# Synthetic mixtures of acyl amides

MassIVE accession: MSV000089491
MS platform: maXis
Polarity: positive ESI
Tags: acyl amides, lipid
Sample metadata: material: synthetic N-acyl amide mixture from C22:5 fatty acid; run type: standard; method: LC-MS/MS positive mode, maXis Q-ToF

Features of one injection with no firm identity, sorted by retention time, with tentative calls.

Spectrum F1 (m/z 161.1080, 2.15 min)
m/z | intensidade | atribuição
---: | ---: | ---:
91.055 | 5 | C7H7+ (C3H6N2 lost)
115.054 | 14 | C9H7+ (CH6N2 lost)
116.058 | 3 | 
117.069 | 17 | C9H9+ (CH4N2 lost)
118.069 | 3 | 
143.074 | 42 | C10H9N+•
144.081 | 100 | C10H10N+ (NH3 lost)
145.067 | 5 | 
145.084 | 10 | 
155.061 | 11 | 
Which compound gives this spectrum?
Likely Tryptamine, NCCc1c[nH]c2ccccc12 (C10H12N2, [M+H]+). (p = 0.83).
Structure candidates for C10H12N2 [M+H]+, most likely first: Tryptamine, NCCc1c[nH]c2ccccc12 (83%); none of these (17%)

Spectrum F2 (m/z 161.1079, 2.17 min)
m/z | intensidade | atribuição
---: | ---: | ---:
91.055 | 8 | C7H7+ (C3H6N2 lost)
115.055 | 16 | C9H7+ (CH6N2 lost)
116.058 | 4 | 
117.068 | 19 | 
127.055 | 5 | 
128.052 | 4 | 
143.073 | 43 | C10H9N+•
144.081 | 100 | C10H10N+ (NH3 lost)
145.084 | 14 | 
155.061 | 12 | 
What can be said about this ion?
Likely Tryptamine, NCCc1c[nH]c2ccccc12 (C10H12N2, [M+H]+). Class: Indoles and derivatives. (p = 0.83).
Structure candidates for C10H12N2 [M+H]+, most likely first: Tryptamine, NCCc1c[nH]c2ccccc12 (83%); none of these (17%)

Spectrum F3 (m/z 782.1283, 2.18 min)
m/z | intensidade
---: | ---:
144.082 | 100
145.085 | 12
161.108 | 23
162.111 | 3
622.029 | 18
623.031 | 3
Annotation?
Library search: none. Formula: undetermined. Small ions: 161.108 C10H13N2+, 144.082 C10H10N+.

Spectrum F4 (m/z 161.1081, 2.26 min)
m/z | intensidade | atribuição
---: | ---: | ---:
91.055 | 5 | C7H7+ (C3H6N2 lost)
115.055 | 17 | C9H7+ (CH6N2 lost)
116.058 | 4 | 
117.069 | 19 | 
127.055 | 4 | 
143.073 | 40 | C10H9N+•
144.081 | 100 | C10H10N+ (NH3 lost)
145.066 | 4 | 
145.085 | 11 | 
155.061 | 13 | 
Identity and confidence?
Likely Tryptamine, NCCc1c[nH]c2ccccc12 (C10H12N2, [M+H]+). Class: Indoles and derivatives. (p = 0.83).
Structure candidates for C10H12N2 [M+H]+, most likely first: Tryptamine, NCCc1c[nH]c2ccccc12 (83%); none of these (17%)

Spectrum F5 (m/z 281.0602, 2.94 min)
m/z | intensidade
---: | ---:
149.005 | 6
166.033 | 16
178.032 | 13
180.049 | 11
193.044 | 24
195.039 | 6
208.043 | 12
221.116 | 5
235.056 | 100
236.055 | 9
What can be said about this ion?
Likely formula C12H12N2O4S ([M+H]+, ion C12H13N2O4S+).

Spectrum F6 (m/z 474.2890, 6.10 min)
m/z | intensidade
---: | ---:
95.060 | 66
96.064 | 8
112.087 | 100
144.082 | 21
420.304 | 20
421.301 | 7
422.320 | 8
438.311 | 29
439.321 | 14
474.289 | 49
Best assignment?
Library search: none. Formula: undetermined. Small ions: 144.082 C10H10N+, 112.087 C5H10N3+, 95.060 C5H7N2+.

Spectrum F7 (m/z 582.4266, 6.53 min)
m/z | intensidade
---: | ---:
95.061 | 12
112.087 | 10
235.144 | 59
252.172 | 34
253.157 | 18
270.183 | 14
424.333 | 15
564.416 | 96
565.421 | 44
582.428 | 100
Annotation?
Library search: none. Formula: undetermined. Losses from the precursor: H2O to 564.416. Small ions: 112.087 C5H10N3+, 95.061 C5H7N2+.

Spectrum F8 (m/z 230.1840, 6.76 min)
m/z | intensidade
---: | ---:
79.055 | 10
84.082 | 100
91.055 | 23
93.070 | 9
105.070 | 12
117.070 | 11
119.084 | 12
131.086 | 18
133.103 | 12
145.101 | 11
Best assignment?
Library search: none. Formula: undetermined.

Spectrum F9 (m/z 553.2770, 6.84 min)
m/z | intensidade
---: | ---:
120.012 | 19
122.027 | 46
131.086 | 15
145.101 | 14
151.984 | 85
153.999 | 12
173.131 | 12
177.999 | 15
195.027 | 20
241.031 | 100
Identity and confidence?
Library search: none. Formula: undetermined. Small ions: 131.086 C10H11+.

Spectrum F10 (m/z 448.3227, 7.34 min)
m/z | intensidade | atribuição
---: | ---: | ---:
117.069 | 9 | C9H9+
121.065 | 100 | C8H9O+
122.069 | 12 | 
138.090 | 11 | 
144.084 | 8 | 
145.100 | 15 | 
159.119 | 8 | 
171.117 | 8 | C13H15+
185.134 | 8 | C14H17+
311.238 | 8 | C22H31O+
What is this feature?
Best ion formula, uncertain: C30H42NO2+. (p = 0.84)

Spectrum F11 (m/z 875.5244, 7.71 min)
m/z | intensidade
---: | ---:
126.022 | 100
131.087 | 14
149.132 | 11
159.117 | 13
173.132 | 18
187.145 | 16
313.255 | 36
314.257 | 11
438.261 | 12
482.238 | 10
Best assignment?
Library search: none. Formula: undetermined.

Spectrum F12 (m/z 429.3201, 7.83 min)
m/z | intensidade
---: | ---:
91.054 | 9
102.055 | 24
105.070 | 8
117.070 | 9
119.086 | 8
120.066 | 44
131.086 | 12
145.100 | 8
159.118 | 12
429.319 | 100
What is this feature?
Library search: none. Formula: undetermined. Small ions: 131.086 C10H11+, 120.066 C4H10NO3+, 119.086 C9H11+, 117.070 C9H9+, 105.070 C8H9+, 102.055 C4H8NO2+, 91.054 C7H7+.

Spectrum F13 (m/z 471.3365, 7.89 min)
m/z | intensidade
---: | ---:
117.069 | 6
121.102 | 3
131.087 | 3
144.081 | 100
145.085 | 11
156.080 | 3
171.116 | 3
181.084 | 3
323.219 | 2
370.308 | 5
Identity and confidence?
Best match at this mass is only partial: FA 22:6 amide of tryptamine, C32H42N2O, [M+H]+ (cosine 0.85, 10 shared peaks). Formula: undetermined. Small ions: 144.081 C10H10N+.

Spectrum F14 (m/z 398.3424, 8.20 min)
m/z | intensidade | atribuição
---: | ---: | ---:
88.112 | 46 | C5H14N+
91.054 | 35 | C7H7+
105.070 | 32 | C8H9+
117.070 | 88 | C9H9+
119.085 | 25 | C9H11+
129.070 | 27 | C10H9+
131.086 | 100 | C10H11+
145.101 | 81 | C11H13+
159.117 | 65 | C12H15+
173.132 | 39 | 
Best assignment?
Likely amylamine-C22:6, CCC=CCC=CCC=CCC=CCC=CCC=CCCC(=O)NCCCCC or a close isomer (C27H43NO, [M+H]+). (p = 0.87).
Structure candidates for C27H43NO [M+H]+, most likely first: amylamine-C22:6, CCC=CCC=CCC=CCC=CCC=CCC=CCCC(=O)NCCCCC (21%); none of these (79%)

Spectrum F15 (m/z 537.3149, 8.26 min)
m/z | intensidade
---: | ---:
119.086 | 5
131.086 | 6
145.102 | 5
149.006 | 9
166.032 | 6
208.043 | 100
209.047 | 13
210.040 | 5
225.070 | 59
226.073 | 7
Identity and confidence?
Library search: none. Formula: undetermined. Small ions: 145.102 C11H13+, 131.086 C10H11+.
